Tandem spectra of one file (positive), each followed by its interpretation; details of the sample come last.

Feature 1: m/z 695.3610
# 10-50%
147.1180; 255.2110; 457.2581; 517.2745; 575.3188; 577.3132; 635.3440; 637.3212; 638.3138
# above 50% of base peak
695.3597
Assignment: Ion formula probably C36H55O13+. A better scan would help confirm this. Elutes at 363 s.

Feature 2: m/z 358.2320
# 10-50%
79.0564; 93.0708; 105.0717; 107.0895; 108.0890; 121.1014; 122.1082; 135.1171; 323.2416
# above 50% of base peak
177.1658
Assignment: Small ions: 135.1171 C10H15+, 121.1014 C9H13+. Elutes at 345 s.

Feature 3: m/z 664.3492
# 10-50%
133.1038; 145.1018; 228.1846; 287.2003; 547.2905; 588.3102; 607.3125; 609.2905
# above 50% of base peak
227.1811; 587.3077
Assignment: Ion formula probably C31H54NO14+. This ion alone may not settle the call. Elutes at 348 s.

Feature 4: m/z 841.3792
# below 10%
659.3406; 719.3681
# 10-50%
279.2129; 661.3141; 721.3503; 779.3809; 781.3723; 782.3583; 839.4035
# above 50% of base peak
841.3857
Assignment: Ion formula probably C41H54N8NaO10+. A better scan would help confirm this. Elutes at 361 s.
Peak formulas, by exact mass: 841.3857 precursor; 782.3583 C40H51N6NaO9+•; 781.3723 C40H52N7NaO8+•; 779.3809 C40H52N8NaO7+; 279.2129 C10H27N6O3+

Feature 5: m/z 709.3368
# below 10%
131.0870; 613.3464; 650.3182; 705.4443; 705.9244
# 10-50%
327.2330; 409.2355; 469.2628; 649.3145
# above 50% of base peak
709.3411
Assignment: Ion formula probably C34H54NaO14+. A better scan would help confirm this. Elutes at 363 s.
Peak formulas, by exact mass: 709.3411 precursor; 649.3145 C32H50NaO12+; 469.2628 C21H41O11+; 409.2355 C24H34NaO4+; 327.2330 C22H31O2+

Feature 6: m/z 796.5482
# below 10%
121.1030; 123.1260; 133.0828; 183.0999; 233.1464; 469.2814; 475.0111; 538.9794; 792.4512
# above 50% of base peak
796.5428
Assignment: Ion formula probably C42H80NNaO9P+. This ion alone may not settle the call. Elutes at 350 s.

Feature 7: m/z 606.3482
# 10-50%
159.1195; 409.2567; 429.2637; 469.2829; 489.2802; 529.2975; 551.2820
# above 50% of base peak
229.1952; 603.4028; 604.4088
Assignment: Ion formula probably C29H52NO12+. Elutes at 359 s.

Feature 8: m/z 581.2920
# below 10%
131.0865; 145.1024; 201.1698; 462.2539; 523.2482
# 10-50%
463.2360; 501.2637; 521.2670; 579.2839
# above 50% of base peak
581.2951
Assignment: Ion formula probably C30H45O11+. A better scan would help confirm this. Elutes at 333 s.

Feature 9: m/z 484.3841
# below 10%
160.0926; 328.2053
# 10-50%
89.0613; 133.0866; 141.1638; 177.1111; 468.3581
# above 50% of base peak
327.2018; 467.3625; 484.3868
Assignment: Ion formula probably C24H54NO8+. A better scan would help confirm this. Elutes at 354 s.

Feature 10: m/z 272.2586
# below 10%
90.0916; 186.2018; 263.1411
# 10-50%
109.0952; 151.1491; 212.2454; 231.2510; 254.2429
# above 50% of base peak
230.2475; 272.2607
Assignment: Mass differences fit C2H2O to 230.2475. Small ions: 90.0916 C4H12NO+. Elutes at 363 s.

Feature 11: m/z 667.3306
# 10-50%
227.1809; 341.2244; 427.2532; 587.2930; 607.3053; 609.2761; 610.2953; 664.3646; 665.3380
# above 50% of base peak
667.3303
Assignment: Ion formula probably C32H52NaO13+. A better scan would help confirm this. Elutes at 342 s.

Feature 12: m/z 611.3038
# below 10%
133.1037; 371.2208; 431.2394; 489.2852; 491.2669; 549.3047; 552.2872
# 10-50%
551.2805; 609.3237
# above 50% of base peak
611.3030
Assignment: Ion formula probably C29H48NaO12+. A better scan would help confirm this. Elutes at 360 s.
Peak formulas, by exact mass: 611.3030 precursor; 552.2872 C27H45NaO10+•; 551.2805 C27H44NaO10+; 549.3047 C28H46NaO9+; 489.2852 C28H41O7+; 431.2394 C23H36NaO6+; 371.2208 C21H32NaO4+

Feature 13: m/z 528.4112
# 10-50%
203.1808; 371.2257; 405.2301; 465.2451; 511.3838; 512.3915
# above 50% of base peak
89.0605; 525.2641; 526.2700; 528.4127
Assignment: Ion formula probably C26H58NO9+. A better scan would help confirm this. Elutes at 356 s.

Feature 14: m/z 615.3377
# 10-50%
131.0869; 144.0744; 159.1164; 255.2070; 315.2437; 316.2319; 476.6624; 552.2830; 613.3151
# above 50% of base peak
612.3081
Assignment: Ion formula probably C31H51O12+. A better scan would help confirm this. Elutes at 365 s.

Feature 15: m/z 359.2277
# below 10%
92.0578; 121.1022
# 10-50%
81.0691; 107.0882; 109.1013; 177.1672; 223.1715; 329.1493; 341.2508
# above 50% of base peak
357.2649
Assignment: Ion formula probably C16H31N4O5+. This spectrum alone may not be enough to confirm it. Some main peaks are unassigned, so the spectrum may be mixed. Elutes at 343 s.

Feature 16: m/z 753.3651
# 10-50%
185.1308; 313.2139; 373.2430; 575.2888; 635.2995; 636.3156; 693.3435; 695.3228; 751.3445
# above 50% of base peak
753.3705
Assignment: Ion formula probably C36H58NaO15+. A better scan would help confirm this. Elutes at 348 s.
Peak formulas, by exact mass: 753.3705 precursor; 693.3435 C34H54NaO13+; 636.3156 C33H48O12+•; 635.2995 C31H48NaO12+; 575.2888 C24H47O15+

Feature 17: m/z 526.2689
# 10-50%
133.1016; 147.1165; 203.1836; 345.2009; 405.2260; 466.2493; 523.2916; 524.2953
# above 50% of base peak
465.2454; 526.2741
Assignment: Small ions: 147.1165 C11H15+, 133.1016 C10H13+. Elutes at 352 s.

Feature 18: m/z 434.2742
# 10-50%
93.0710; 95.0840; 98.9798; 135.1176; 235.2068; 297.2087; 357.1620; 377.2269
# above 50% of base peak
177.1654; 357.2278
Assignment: Ion formula probably C21H40NO8+. Elutes at 358 s.

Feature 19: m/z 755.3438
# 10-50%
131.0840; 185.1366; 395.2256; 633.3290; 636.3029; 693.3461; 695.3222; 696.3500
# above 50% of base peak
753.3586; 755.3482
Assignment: Ion formula probably C35H56NaO16+. This ion alone may not settle the call. Elutes at 346 s.

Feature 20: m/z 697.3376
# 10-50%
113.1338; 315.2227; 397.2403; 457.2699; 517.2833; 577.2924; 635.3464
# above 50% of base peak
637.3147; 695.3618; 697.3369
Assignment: Ion formula probably C33H54NaO14+. A better scan would help confirm this. Elutes at 358 s.

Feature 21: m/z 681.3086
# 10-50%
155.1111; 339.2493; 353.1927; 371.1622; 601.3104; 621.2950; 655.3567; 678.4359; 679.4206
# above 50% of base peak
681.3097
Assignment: Ion formula probably C32H50NaO14+. A better scan would help confirm this. Elutes at 340 s.

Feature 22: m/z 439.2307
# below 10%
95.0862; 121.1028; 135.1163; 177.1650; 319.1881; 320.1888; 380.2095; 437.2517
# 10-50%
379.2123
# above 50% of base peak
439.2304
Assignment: Ion formula C21H36NaO8+; adduct and structure open. A better scan would help confirm this. Elutes at 345 s.

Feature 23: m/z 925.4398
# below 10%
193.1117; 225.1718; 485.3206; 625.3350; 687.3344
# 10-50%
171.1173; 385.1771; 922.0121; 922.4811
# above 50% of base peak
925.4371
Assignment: Ion formula probably C44H70NaO19+. A better scan would help confirm this. Elutes at 364 s.
Peak formulas, by exact mass: 925.4371 precursor; 687.3344 C35H52NaO12+; 625.3350 C34H50NaO9+; 171.1173 C13H15+

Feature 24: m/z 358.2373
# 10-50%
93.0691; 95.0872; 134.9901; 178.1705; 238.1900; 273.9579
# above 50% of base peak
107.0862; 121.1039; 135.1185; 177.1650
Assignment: Ion formula C22H32NO3+; adduct and structure open. A better scan would help confirm this. Elutes at 344 s.

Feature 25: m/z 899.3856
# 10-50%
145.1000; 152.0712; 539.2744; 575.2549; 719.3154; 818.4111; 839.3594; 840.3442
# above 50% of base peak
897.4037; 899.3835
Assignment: Ion formula probably C41H64NaO20+. A better scan would help confirm this. Elutes at 344 s.

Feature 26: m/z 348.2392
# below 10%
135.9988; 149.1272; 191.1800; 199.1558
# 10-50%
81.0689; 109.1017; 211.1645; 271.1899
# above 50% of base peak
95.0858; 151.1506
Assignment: Ion C17H34NO6+, likely [M+NH4]+ of C17H30O6; structure open. A better scan would help confirm this. Elutes at 337 s.
Peak formulas, by exact mass: 271.1899 C15H27O4+; 191.1800 C14H23+; 109.1017 C8H13+; 95.0858 C7H11+; 81.0689 C6H9+

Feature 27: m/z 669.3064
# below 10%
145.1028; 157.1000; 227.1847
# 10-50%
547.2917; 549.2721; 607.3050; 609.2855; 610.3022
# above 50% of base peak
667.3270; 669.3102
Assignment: Ion formula probably C31H50NaO14+. A better scan would help confirm this. Elutes at 340 s.

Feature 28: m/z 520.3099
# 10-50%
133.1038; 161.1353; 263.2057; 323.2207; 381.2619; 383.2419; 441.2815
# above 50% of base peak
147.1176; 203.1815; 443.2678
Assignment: Ion formula probably C25H46NO10+. A better scan would help confirm this. Elutes at 351 s.

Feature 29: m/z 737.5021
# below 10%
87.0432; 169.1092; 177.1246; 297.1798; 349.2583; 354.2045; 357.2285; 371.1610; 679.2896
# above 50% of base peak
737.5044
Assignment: Ion formula probably C36H74NaO13+. This ion alone may not settle the call. Elutes at 335 s.

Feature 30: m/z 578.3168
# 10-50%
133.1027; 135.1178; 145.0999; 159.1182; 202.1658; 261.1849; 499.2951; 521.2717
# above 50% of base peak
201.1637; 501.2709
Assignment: Ion formula probably C27H48NO12+. Elutes at 338 s.
Peak formulas, by exact mass: 501.2709 C25H41O10+; 261.1849 C17H25O2+; 201.1637 C15H21+; 145.0999 C11H13+

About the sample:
Organism or sample type: Homo sapiens
MS platform: maXis
Study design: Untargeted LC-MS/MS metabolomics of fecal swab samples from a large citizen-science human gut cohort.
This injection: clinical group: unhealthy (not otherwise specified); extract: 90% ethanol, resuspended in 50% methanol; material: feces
Project: AmericanGut3K dataset
MassIVE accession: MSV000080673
